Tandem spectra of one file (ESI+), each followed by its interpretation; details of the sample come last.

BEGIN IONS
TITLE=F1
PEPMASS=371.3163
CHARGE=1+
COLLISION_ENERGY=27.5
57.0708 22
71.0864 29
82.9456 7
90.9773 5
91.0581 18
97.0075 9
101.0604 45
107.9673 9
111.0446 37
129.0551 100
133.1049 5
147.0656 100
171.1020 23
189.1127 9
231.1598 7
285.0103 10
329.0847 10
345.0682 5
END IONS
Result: [M+H]+ of C22H42O4, probably Di(2-ethylhexyl) adipate, CCCCC(CC)COC(=O)CCCCC(=O)OCC(CC)CCCC. Class: Fatty Acyls. (p = 0.86). RT = 1012 s.
Assigned peaks: m/z 57.0708 C4H9+ (*CCCC); m/z 71.0864 C5H11+; m/z 101.0604 C5H9O2+; m/z 111.0446 C6H7O2+; m/z 129.0551 C6H9O3+; m/z 147.0656 C6H11O4+; m/z 171.1020 C9H15O3+; m/z 189.1127 C9H17O4+; m/z 231.1598 C12H23O4+
Candidates for C22H42O4 [M+H]+, with the chance of each: Di(2-ethylhexyl) adipate, CCCCC(CC)COC(=O)CCCCC(=O)OCC(CC)CCCC, p=86%; something else, p=14%

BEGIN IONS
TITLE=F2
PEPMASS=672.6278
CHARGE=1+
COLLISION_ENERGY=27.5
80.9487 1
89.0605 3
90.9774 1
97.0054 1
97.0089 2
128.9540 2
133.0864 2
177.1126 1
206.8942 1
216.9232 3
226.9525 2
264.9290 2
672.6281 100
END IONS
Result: The ion is C42H83NNaO3+. This ion alone may not settle the call. RT = 1013 s

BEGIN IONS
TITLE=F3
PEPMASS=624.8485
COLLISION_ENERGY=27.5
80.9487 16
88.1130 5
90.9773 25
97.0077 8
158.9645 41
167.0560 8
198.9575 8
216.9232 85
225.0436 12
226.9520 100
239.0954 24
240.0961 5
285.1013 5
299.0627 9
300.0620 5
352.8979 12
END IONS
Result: Reads as inorganic or metal-containing ion. (p = 0.80). RT = 1013 s

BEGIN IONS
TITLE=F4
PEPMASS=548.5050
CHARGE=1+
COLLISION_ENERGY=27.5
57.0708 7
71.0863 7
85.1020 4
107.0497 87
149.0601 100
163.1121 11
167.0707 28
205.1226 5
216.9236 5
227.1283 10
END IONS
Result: Likely Irganox 1076, CCCCCCCCCCCCCCCCCCOC(=O)CCc1cc(C(C)(C)C)c(O)c(C(C)(C)C)c1 or a close isomer (C35H62O3, [M+NH4]+). (p = 0.83). RT = 1013 s.
Assigned peaks: m/z 57.0708 C4H9+; m/z 71.0863 C5H11+; m/z 85.1020 C6H13+; m/z 107.0497 C7H7O+; m/z 149.0601 C9H9O2+; m/z 163.1121 C11H15O+; m/z 167.0707 C9H11O3+; m/z 205.1226 C13H17O2+
Candidates for C35H62O3 [M+NH4]+, with the chance of each: Irganox 1076, CCCCCCCCCCCCCCCCCCOC(=O)CCc1cc(C(C)(C)C)c(O)c(C(C)(C)C)c1, p=83%; something else, p=17%

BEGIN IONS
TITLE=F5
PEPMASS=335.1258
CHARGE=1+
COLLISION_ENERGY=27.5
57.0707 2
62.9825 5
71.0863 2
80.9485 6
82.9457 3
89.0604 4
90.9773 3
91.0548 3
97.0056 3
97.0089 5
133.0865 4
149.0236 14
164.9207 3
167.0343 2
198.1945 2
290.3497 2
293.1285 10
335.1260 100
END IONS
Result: The ion is C19H20NaO4+. This ion alone may not settle the call. RT = 1014 s

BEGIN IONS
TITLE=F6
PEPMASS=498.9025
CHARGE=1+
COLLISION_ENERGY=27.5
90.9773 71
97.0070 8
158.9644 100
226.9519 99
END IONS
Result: Reads as salt cluster ion (C7H3O10F6Na6+). (p = 0.96). RT = 1014 s

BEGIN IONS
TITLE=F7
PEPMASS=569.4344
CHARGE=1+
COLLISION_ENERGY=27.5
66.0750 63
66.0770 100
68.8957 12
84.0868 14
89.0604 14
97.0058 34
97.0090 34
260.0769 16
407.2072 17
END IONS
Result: The ion is C35H62KO3+. This ion alone may not settle the call. Much of the strong signal is not assigned to this ion. RT = 1014 s

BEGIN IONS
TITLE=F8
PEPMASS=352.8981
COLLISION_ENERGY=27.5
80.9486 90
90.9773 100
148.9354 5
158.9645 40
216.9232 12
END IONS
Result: Reads as inorganic or metal-containing ion. (p = 0.80). RT = 1014 s

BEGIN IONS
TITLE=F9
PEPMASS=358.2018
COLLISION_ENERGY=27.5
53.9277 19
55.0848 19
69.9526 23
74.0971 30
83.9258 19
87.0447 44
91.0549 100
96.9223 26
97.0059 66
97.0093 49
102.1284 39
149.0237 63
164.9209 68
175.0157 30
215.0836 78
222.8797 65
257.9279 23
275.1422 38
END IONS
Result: Tentative composition C21H28NO4+. This scan alone may not settle the call. Much of the strong signal is not assigned to this ion. RT = 1014 s

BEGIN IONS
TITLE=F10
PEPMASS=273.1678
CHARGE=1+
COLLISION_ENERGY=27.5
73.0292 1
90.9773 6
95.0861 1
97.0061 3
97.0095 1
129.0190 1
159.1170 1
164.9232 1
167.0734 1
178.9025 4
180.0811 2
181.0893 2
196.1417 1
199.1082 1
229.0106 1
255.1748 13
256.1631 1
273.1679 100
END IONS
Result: The ion is C12H26NaO5+. This ion alone may not settle the call. RT = 1015 s

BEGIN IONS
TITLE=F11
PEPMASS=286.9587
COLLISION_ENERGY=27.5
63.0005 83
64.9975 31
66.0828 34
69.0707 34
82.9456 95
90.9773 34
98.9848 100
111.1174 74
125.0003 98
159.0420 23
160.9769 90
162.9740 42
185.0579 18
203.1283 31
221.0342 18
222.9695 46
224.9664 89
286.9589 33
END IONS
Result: The ion is C6H13Cl3O4P+. What was isolated is the M+2 isotope of that ion. The spectrum may be mixed. RT = 1015 s

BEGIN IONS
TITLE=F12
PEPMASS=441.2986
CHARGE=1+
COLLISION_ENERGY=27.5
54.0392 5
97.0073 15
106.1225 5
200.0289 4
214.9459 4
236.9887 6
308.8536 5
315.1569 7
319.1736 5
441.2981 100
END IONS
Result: The ion is C26H42NaO4+. This ion alone may not settle the call. RT = 1015 s

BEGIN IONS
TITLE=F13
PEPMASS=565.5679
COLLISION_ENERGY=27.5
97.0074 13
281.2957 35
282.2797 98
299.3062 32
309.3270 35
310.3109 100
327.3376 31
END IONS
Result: Likely N-[2-(hexadecanoylamino)ethyl]octadecanamide, CCCCCCCCCCCCCCCCCC(=O)NCCNC(=O)CCCCCCCCCCCCCCC or a close isomer (C36H72N2O2, [M+H]+). Class: Fatty Acyls. (p = 0.73). RT = 1017 s.
Assigned peaks: m/z 281.2957 C18H37N2+; m/z 282.2797 C18H36NO+; m/z 299.3062 C18H39N2O+; m/z 309.3270 C20H41N2+; m/z 310.3109 C20H40NO+; m/z 327.3376 C20H43N2O+
Candidates for C36H72N2O2 [M+H]+, with the chance of each: N-[2-(hexadecanoylamino)ethyl]octadecanamide, CCCCCCCCCCCCCCCCCC(=O)NCCNC(=O)CCCCCCCCCCCCCCC, p=73%; something else, p=27%

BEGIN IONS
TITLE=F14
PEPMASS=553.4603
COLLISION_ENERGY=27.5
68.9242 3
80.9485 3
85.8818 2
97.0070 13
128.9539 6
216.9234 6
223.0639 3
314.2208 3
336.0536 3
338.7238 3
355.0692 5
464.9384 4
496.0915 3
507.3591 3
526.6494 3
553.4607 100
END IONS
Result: The ion is C35H62NaO3+. This ion alone may not settle the call. RT = 1017 s

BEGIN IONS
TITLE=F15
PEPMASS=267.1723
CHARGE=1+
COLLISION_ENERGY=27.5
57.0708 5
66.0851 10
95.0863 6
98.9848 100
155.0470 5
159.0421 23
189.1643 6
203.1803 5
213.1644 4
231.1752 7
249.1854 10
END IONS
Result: Ion C12H28O4P+, likely [M+H]+ of C12H27O4P; structure open. This scan alone may not settle the call. (p = 0.78) The spectrum may be mixed. RT = 1018 s.
Assigned peaks: m/z 57.0708 C4H9+; m/z 95.0863 C7H11+; m/z 98.9848 H4O4P+; m/z 155.0470 C4H12O4P+
Candidates for C12H27O4P [M+H]+, with the chance of each: Tributyl phosphate, CCCCOP(=O)(OCCCC)OCCCC, p=23%; Triisobutyl phosphate, CC(C)COP(=O)(OCC(C)C)OCC(C)C, p=6%; something else, p=71%

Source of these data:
Sample origin: Homo sapiens
MS platform: Thermo Q Exactive Orbitrap
Strain: TERT-hWA
Extract: hexane phase
Method: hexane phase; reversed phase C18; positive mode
Treatment: adipogenic differentiation cocktail
Time: day 0
Material: Adipocyte spheroids
Dataset: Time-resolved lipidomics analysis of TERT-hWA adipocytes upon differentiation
